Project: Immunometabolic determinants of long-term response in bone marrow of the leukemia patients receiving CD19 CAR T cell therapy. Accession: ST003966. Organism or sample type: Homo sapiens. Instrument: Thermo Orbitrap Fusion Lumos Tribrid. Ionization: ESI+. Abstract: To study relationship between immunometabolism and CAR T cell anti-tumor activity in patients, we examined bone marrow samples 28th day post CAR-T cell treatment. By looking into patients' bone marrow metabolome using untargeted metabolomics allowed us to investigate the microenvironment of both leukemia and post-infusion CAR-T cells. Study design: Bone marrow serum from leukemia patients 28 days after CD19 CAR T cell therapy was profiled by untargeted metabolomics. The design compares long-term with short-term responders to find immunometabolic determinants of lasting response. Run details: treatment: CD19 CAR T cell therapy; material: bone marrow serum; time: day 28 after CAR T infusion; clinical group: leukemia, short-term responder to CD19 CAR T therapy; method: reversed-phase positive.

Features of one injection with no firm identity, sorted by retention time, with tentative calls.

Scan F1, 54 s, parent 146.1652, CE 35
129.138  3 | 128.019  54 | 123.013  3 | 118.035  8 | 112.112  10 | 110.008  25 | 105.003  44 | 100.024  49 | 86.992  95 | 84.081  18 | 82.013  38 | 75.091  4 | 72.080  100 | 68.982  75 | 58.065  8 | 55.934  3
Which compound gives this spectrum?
Likely spermidine, NCCCCNCCCN (C7H19N3, [M+H]+). Some main peaks are unassigned, so the spectrum may be mixed.

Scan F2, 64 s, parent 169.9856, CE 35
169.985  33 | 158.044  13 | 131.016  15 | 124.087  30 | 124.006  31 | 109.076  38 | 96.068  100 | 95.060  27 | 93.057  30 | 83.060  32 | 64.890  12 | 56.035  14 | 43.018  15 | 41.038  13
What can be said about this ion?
Unknown. The spectrum may be mixed.

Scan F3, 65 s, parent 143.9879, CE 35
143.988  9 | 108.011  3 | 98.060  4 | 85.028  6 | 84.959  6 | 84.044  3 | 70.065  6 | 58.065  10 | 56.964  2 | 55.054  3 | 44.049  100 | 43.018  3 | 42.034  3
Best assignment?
No annotation.

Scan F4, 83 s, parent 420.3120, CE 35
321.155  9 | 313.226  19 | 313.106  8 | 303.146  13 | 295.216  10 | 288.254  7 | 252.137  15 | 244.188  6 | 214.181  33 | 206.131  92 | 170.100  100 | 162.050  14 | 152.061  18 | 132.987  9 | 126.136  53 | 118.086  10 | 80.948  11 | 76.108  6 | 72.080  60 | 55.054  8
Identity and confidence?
Small ions: 118.086 C5H12NO2+, 72.080 C4H10N+, 55.054 C4H7+.

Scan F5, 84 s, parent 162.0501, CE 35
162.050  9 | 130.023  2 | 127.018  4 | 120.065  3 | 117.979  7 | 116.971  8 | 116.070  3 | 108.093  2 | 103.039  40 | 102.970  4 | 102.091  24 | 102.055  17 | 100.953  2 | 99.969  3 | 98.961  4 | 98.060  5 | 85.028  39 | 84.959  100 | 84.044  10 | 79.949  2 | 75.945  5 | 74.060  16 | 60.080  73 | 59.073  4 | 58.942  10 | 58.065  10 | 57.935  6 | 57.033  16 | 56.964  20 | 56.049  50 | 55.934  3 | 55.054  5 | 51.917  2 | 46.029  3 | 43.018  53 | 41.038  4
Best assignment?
Small ions: 103.039 C4H7O3+, 85.028 C4H5O2+, 84.044 C4H6NO+. Possible markers: 85.028 (the acylcarnitine marker). The spectrum may be mixed.

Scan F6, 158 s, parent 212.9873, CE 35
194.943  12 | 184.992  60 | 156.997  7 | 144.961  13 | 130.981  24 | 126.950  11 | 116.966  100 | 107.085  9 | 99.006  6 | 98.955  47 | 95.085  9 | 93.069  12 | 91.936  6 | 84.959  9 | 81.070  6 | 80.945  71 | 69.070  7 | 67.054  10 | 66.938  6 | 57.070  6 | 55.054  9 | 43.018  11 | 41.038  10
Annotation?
Neutral losses: CO to 184.992, C5H8O4 to 80.945.

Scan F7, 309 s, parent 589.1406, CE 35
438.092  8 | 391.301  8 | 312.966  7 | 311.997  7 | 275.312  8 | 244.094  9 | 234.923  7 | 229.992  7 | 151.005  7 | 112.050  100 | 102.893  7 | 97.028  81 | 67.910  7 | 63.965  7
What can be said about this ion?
C19H26N8O12P+; most likely C19H25N8O12P as [M+H]+. No structure assigned.
Peaks:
- 97.028 = C5H5O2+
- 112.050 = C4H6N3O+
- 438.092 = C15H17N7O7P+
Ranked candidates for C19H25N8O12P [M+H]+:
- Nc1ccn(C2OC(COP(=O)(O)OC3C(CO)OC(n4cnc5c(=O)[nH]c(N)nc54)C3O)C(O)C2O)c(=O)n1, p=29%
- Nc1ccn(C2OC(COP(=O)(O)OCC3OC(n4cnc5c(=O)[nH]c(N)nc54)C(O)C3O)C(O)C2O)c(=O)n1, p=9%
- N=C1N=C2C(N=CN2C2OC(CO)C(C(OP(=O)(O)O)C3OC(n4ccc(N)nc4=O)C(O)C3O)C2O)C(=O)N1, p=6%
- Nc1ccn(C2OC(COP(=O)(O)OC3C(O)C(CO)OC3n3cnc4c(=O)[nH]c(N)nc43)C(O)C2O)c(=O)n1, p=6%
- N=c1ccn(C2OC(CO)C(O)C2OP(=O)(O)OCC2OC(n3cnc4c(O)nc(=N)[nH]c43)C(O)C2O)c(O)n1, p=6%
- none of these, p=44%

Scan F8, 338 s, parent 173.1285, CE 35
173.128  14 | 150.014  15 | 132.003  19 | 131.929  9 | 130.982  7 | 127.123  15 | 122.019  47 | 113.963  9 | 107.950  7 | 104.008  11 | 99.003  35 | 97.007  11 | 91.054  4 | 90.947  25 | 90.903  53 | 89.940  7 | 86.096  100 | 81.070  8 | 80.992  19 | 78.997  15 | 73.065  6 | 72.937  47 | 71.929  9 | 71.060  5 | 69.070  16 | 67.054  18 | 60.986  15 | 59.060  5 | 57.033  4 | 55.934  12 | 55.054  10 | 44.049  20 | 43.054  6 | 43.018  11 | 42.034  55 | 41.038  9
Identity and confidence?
C8H17N2O2+; most likely C8H16N2O2 as [M+H]+. No structure assigned. Some main peaks are unassigned, so the spectrum may be mixed. The spectrum may be mixed.

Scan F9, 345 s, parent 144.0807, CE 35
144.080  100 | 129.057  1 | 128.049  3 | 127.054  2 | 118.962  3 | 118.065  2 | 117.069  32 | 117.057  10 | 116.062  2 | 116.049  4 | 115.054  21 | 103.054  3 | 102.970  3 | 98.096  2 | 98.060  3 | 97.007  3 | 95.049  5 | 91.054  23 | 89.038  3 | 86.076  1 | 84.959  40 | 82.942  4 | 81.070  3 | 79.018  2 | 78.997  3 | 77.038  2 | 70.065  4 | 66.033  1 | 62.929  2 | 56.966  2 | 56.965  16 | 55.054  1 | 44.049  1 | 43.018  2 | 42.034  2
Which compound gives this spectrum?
The ion is C10H10N+. May be an in-source fragment.
Peaks:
- 42.034 = C2H4N+
- 77.038 = C6H5+
- 89.038 = C7H5+
- 91.054 = C7H7+
- 103.054 = C8H7+
- 115.054 = C9H7+
- 116.049 = C8H6N+
- 117.057 = C8H7N+•
- 117.069 = C9H9+
- 118.065 = C8H8N+
- 127.054 = C10H7+
- 128.049 = C9H6N+
- 144.080 = precursor

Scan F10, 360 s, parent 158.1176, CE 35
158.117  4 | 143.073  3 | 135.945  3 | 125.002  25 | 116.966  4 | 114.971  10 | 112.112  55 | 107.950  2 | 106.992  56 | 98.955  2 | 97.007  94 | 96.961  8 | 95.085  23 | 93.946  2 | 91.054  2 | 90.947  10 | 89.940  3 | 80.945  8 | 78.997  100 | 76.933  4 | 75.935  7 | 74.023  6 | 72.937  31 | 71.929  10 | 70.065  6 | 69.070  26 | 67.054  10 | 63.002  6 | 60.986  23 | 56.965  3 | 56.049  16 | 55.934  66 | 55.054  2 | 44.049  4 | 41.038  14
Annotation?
Best ion formula, uncertain: C8H16NO2+. Some main peaks are unassigned, so the spectrum may be mixed. The spectrum may be mixed.

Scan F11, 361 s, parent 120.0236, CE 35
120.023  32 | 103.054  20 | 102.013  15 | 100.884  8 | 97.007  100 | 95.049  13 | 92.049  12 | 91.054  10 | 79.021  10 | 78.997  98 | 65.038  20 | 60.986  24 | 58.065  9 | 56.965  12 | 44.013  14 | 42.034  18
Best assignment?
Neutral losses: H2O to 102.013. Small ions: 42.034 C2H4N+.

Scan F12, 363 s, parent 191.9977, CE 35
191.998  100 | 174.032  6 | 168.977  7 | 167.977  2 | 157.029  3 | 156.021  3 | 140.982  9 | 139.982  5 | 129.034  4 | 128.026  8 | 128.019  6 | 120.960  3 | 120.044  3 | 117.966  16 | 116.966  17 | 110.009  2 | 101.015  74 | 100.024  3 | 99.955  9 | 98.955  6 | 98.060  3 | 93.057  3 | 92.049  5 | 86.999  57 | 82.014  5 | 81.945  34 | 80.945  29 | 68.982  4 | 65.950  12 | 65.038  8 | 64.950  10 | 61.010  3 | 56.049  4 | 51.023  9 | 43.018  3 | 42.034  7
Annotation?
Tentatively Clopidol, Cc1[nH]c(C)c(Cl)c(=O)c1Cl or a related isomer (C7H7Cl2NO, [M+H]+).
Peaks:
- 42.034 = C2H4N+
- 51.023 = C4H3+
- 56.049 = C3H6N+
- 65.038 = C5H5+
- 86.999 = C4H4Cl+
- 92.049 = C6H6N+
- 101.015 = C5H6Cl+
- 120.960 = C4H3Cl2+
- 128.026 = C6H7ClN+
- 191.998 = precursor
Ranked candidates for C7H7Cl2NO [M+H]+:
- Clopidol, Cc1[nH]c(C)c(Cl)c(=O)c1Cl, p=38%
- none of these, p=62%

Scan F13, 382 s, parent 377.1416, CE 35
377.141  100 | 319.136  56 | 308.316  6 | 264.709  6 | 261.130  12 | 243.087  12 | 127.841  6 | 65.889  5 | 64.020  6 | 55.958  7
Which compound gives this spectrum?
Best ion formula, uncertain: C14H26NaO10+. A better scan would help confirm this.
Peaks:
- 261.130 = C10H22NaO6+
- 319.136 = C12H24NaO8+
- 377.141 = precursor

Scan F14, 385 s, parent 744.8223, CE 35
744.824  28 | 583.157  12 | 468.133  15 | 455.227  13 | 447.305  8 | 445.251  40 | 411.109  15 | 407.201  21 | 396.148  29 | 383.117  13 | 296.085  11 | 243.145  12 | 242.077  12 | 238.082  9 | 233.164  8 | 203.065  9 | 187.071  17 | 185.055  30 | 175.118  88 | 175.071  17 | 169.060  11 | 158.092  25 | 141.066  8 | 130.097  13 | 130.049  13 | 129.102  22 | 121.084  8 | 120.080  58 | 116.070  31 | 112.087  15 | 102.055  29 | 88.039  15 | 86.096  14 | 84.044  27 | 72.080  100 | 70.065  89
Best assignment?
Small ions: 169.060 C7H9N2O3+, 158.092 C6H12N3O2+, 141.066 C6H9N2O2+, 130.097 C5H12N3O+, 130.049 C5H8NO3+, 129.102 C6H13N2O+, 120.080 C8H10N+, 116.070 C5H10NO2+, 112.087 C5H10N3+, 102.055 C4H8NO2+, 88.039 C3H6NO2+, 86.096 C5H12N+, 84.044 C4H6NO+, 72.080 C4H10N+, 70.065 C4H8N+. Possible markers: 120.080 (phenylalanine immonium), 84.044 (glutamate or glutamine fragment), 70.065 (proline immonium). The spectrum may be mixed.

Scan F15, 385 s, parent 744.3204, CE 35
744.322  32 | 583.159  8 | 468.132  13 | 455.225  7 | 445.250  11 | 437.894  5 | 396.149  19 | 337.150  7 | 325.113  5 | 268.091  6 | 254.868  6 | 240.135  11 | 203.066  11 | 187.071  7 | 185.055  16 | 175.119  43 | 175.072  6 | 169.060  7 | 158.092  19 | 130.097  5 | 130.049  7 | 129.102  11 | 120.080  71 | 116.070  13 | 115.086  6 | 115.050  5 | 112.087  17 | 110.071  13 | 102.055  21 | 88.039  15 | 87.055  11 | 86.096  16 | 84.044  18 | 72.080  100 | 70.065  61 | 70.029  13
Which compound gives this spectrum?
Small ions: 169.060 C7H9N2O3+, 158.092 C6H12N3O2+, 130.097 C5H12N3O+, 130.049 C5H8NO3+, 129.102 C6H13N2O+, 120.080 C8H10N+, 116.070 C5H10NO2+, 115.086 C5H11N2O+, 115.050 C4H7N2O2+, 112.087 C5H10N3+, 110.071 C5H8N3+, 102.055 C4H8NO2+, 88.039 C3H6NO2+, 87.055 C3H7N2O+, 86.096 C5H12N+, 84.044 C4H6NO+, 72.080 C4H10N+, 70.065 C4H8N+, 70.029 C3H4NO+. Possible markers: 120.080 (phenylalanine immonium), 86.096 (leucine or isoleucine immonium), 84.044 (glutamate or glutamine fragment). The spectrum may be mixed.

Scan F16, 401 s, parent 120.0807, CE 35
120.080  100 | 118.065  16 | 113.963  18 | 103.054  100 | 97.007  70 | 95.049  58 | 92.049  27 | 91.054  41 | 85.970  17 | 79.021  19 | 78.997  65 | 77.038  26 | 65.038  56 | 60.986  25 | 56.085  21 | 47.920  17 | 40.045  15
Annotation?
Best ion formula, uncertain: C8H10N+.
